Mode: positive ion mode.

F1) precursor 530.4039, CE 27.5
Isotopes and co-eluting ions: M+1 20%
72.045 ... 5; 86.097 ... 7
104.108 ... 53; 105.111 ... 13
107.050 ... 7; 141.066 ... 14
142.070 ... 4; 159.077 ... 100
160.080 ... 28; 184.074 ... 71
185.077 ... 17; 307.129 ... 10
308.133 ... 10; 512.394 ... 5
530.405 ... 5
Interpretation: Fragments with one fitting formula: 159.077 C6H11N2O3+, 141.066 C6H9N2O2+, 107.050 C7H7O+, 104.108 C5H14NO+, 86.097 C5H12N+, 72.045 C3H6NO+. No confident formula. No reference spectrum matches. RT = 215 s

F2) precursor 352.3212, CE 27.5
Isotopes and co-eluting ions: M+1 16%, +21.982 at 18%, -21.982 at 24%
57.071 ... 21 "C4H9+"; 67.055 ... 52 "C5H7+"
69.071 ... 22 "C5H9+"; 71.086 ... 17 "C5H11+"
80.949 ... 23; 81.019 ... 28
81.071 ... 87 "C6H9+"; 83.086 ... 32 "C6H11+"
90.977 ... 35; 95.086 ... 100 "C7H11+"
96.964 ... 60; 97.102 ... 27 "C7H13+"
107.086 ... 15 "C8H11+"; 109.102 ... 69 "C8H13+"
121.102 ... 28 "C9H13+"; 123.117 ... 47 "C9H15+"
135.117 ... 17 "C10H15+"; 137.133 ... 16 "C10H17+"
149.133 ... 18 "C11H17+"; 161.133 ... 17 "C12H17+"
164.921 ... 44; 165.164 ... 13 "C12H21+"
167.144 ... 16 "C11H19O+"; 194.115 ... 15
195.175 ... 17 "C13H23O+"; 307.300 ... 16 "C21H39O+ (loss of CH3NO)"
317.285 ... 28 "C22H37O+ (loss of H2O + NH3)"; 335.295 ... 85 "C22H39O2+ (loss of NH3)"
Interpretation: C22H42NO2+; most likely C22H38O2 as [M+NH4]+. No structure assigned. Class: Fatty Acyls. Estimated probability 0.87. RT = 215 s

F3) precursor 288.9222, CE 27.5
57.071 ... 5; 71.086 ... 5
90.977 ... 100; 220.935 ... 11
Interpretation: Reads as inorganic or metal-containing ion. Estimated probability 0.80. RT = 215 s

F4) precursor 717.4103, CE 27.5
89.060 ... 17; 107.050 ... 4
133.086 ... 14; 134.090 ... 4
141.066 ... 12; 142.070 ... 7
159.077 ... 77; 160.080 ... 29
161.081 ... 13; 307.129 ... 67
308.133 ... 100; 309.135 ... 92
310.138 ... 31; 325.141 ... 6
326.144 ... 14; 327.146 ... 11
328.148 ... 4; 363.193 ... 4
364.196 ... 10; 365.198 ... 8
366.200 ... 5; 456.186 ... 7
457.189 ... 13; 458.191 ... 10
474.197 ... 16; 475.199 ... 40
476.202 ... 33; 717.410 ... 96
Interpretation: Fragments with one fitting formula: 159.077 C6H11N2O3+, 141.066 C6H9N2O2+, 133.086 C6H13O3+, 89.060 C4H9O2+. No confident formula. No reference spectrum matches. The spectrum may be mixed. RT = 216 s

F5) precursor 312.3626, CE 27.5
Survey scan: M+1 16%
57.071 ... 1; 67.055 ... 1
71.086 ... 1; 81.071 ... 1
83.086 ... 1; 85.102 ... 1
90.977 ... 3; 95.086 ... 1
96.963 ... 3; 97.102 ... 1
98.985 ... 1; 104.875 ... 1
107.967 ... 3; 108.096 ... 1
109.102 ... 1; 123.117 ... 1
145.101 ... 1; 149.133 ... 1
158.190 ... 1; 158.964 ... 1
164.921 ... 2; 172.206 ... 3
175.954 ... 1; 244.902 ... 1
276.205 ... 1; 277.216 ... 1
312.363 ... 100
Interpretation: Ion formula probably C21H46N+. The call may need more than this one scan. RT = 216 s

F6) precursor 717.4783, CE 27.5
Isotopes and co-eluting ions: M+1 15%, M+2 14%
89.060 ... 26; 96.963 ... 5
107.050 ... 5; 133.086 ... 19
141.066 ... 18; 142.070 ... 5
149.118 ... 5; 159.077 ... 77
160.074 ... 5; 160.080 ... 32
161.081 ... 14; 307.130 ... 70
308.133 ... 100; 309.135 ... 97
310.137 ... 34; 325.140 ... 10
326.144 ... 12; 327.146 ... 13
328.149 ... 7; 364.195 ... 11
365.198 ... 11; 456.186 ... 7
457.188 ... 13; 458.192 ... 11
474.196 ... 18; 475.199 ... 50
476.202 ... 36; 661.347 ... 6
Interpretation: Ion formula probably C36H70NaO12+. The call may need more than this one scan. RT = 217 s

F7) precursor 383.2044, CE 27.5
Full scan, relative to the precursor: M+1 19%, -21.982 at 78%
96.965 ... 1; 164.921 ... 1
207.063 ... 1 "C9H12NaO4+"; 267.121 ... 7 "C12H20NaO5+"
271.079 ... 1 "C10H16NaO7+"; 281.137 ... 4 "C13H22NaO5+"
327.142 ... 16 "C14H24NaO7+ (loss of C4H8)"; 383.205 ... 100 "precursor"
Interpretation: [M+Na]+ of C18H32O7, probably Tributyl citrate, CCCCOC(=O)CC(O)(CC(=O)OCCCC)C(=O)OCCCC. Class: Carboxylic acids and derivatives. Estimated probability 0.88. RT = 217 s.
Candidates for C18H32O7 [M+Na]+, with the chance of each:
  Tributyl citrate, CCCCOC(=O)CC(O)(CC(=O)OCCCC)C(=O)OCCCC 0.88
  tris(2-methylpropyl) 2-hydroxypropane-1,2,3-tricarboxylate, CC(C)COC(=O)CC(O)(CC(=O)OCC(C)C)C(=O)OCC(C)C 0.06
  none of these 0.06

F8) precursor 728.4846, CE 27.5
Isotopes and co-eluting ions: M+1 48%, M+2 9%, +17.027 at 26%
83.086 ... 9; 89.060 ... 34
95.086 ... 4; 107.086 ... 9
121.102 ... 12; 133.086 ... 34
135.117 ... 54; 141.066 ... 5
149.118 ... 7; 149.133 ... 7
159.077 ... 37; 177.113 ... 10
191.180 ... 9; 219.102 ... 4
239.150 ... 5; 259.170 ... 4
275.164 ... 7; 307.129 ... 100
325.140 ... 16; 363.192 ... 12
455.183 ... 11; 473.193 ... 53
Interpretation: Fragments with one fitting formula: 159.077 C6H11N2O3+, 149.133 C11H17+, 149.118 C7H17O3+, 135.117 C10H15+, 133.086 C6H13O3+, 121.102 C9H13+, 107.086 C8H11+, 89.060 C4H9O2+, 83.086 C6H11+. No confident formula. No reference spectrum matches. RT = 217 s

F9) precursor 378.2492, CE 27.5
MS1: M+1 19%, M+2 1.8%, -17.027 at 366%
57.071 ... 6 "C4H9+"; 89.060 ... 19 "C4H9O2+"
90.064 ... 7; 96.963 ... 4
129.019 ... 84 "C5H5O4+"; 133.086 ... 8 "C6H13O3+"
134.090 ... 4; 157.013 ... 8 "C6H5O5+"
164.921 ... 5; 185.081 ... 100 "C9H13O4+"
245.139 ... 14 "C12H21O5+"; 259.155 ... 6 "C13H23O5+"
Interpretation: [M+NH4]+ of C18H32O7, probably Tributyl citrate, CCCCOC(=O)CC(O)(CC(=O)OCCCC)C(=O)OCCCC. Class: Carboxylic acids and derivatives. Estimated probability 0.71. RT = 217 s.
Candidates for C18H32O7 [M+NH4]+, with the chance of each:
  Tributyl citrate, CCCCOC(=O)CC(O)(CC(=O)OCCCC)C(=O)OCCCC 0.71
  tris(2-methylpropyl) 2-hydroxypropane-1,2,3-tricarboxylate, CC(C)COC(=O)CC(O)(CC(=O)OCC(C)C)C(=O)OCC(C)C 0.05
  dibutyl 2-(1-butylperoxyethenyl)-2-hydroxybutanedioate, C=C(OOCCCC)C(O)(CC(=O)OCCCC)C(=O)OCCCC 0.03
  none of these 0.21

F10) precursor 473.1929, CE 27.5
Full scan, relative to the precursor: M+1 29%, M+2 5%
72.045 ... 8 "C3H6NO+"; 107.050 ... 12 "C7H7O+"
141.066 ... 15 "C6H9N2O2+"; 159.077 ... 100 "C6H11N2O3+"
307.129 ... 7 "C15H19N2O5+"
Interpretation: C24H29N2O8+; most likely C24H28N2O8 as [M+H]+. No structure assigned. Estimated probability 0.81. RT = 218 s.
Candidates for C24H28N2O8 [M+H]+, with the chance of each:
  O=C(CCc1ccc(O)cc1)OCCNC(=O)C(=O)NCCOC(=O)CCc1ccc(O)cc1 (in silico) 0.20
  none of these 0.80

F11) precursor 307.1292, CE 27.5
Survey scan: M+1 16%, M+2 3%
72.045 ... 12 "C3H6NO+"; 90.977 ... 4
107.050 ... 11 "C7H7O+"; 141.066 ... 24 "C6H9N2O2+"
159.077 ... 83 "C6H11N2O3+"; 164.921 ... 100
180.895 ... 5; 193.086 ... 6 "C11H13O3+"
Interpretation: Ion formula probably C15H19N2O5+. Possibly formed in the source. Estimated probability 0.90. RT = 218 s

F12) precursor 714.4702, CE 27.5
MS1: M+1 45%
141.066 ... 6 "C6H9N2O2+"; 159.077 ... 42 "C6H11N2O3+"
307.129 ... 100 "C15H19N2O5+"; 325.140 ... 14 "C15H21N2O6+"
363.192 ... 11 "C19H27N2O5+"; 455.182 ... 11
473.193 ... 34 "C24H29N2O8+"
Interpretation: [M+NH4]+ of C40H60N2O8, probably Antioxidant 697, CC(C)(C)c1cc(CCC(=O)OCCNC(=O)C(=O)NCCOC(=O)CCc2cc(C(C)(C)C)c(O)c(C(C)(C)C)c2)cc(C(C)(C)C)c1O. Class: Carboxylic acids and derivatives. Estimated probability 0.84. RT = 219 s.
Candidates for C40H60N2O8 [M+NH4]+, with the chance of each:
  Antioxidant 697, CC(C)(C)c1cc(CCC(=O)OCCNC(=O)C(=O)NCCOC(=O)CCc2cc(C(C)(C)C)c(O)c(C(C)(C)C)c2)cc(C(C)(C)C)c1O 0.84
  none of these 0.16

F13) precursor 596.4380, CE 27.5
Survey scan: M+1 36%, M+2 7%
69.071 ... 5 "C5H9+"; 83.086 ... 12 "C6H11+"
89.060 ... 54 "C4H9O2+"; 93.071 ... 7 "C7H9+"
95.086 ... 10 "C7H11+"; 96.963 ... 6
107.071 ... 5 "C4H11O3+"; 107.086 ... 22 "C8H11+"
109.102 ... 9 "C8H13+"; 121.102 ... 23 "C9H13+"
133.086 ... 55 "C6H13O3+"; 135.117 ... 100 "C10H15+"
149.118 ... 9 "C7H17O3+"; 149.133 ... 10 "C11H17+"
151.097 ... 5 "C6H15O4+"; 153.128 ... 4 "C10H17O+"
177.113 ... 14 "C8H17O4+"; 191.180 ... 25 "C14H23+"
195.123 ... 11 "C8H19O5+"; 239.150 ... 13 "C10H23O6+"
283.176 ... 10 "C12H27O7+"
Interpretation: Ion formula probably C30H62NO10+. Estimated probability 0.52. RT = 219 s

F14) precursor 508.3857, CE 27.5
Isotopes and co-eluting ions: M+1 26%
69.071 ... 9 "C5H9+"; 83.086 ... 15 "C6H11+"
89.060 ... 46 "C4H9O2+"; 93.071 ... 6 "C7H9+"
95.086 ... 15 "C7H11+"; 96.964 ... 10
107.071 ... 6 "C4H11O3+"; 107.086 ... 17 "C8H11+"
109.102 ... 10 "C8H13+"; 121.102 ... 19 "C9H13+"
123.117 ... 5 "C9H15+"; 125.097 ... 4 "C8H13O+"
133.086 ... 47 "C6H13O3+"; 135.117 ... 100 "C10H15+"
149.118 ... 6 "C7H17O3+"; 149.133 ... 11 "C11H17+"
151.097 ... 10 "C6H15O4+"; 153.128 ... 7 "C10H17O+"
177.112 ... 12 "C8H17O4+"; 191.180 ... 21 "C14H23+"
195.123 ... 23 "C8H19O5+"; 209.191 ... 5 "C14H25O+"
239.149 ... 17 "C10H23O6+"; 283.176 ... 16 "C12H27O7+"
372.167 ... 4
Interpretation: C26H54NO8+; most likely C26H50O8 as [M+NH4]+. No structure assigned. Estimated probability 0.78. RT = 220 s

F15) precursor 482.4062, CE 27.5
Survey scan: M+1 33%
57.071 ... 14 "C4H9+"; 69.071 ... 5 "C5H9+"
71.086 ... 16 "C5H11+"; 85.102 ... 12 "C6H13+"
89.060 ... 100; 96.965 ... 10
104.108 ... 6; 107.071 ... 7 "C4H11O3+"
133.086 ... 86; 149.118 ... 22 "C7H17O3+"
151.097 ... 4 "C6H15O4+"; 177.113 ... 23
220.935 ... 5; 283.176 ... 20 "C12H27O7+"
Interpretation: C25H56NO7+; most likely C25H52O7 as [M+NH4]+. No structure assigned. Estimated probability 0.89. RT = 220 s.
Candidates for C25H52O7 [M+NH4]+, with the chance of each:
  CCCCCCCCCCCCCOCCOCCOCCOCCOCCOCCO 0.23
  CCCCCCCCCCCC(C)OCCOCCOCCOCCOCCOCCO (in silico) 0.06
  none of these 0.71

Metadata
Species: Homo sapiens
Mass spectrometer: Thermo Q Exactive Orbitrap
Material: adipose tissue
Clinical group: healthy
Extract: acetonitrile phase (polar lipids)
Sample metadata: extraction phase: ACN; sample source: Abdominal WAT; chromatography: Reversed phase; Thermo Accucore C18 (150 x 2.1mm,2.6um)
Study: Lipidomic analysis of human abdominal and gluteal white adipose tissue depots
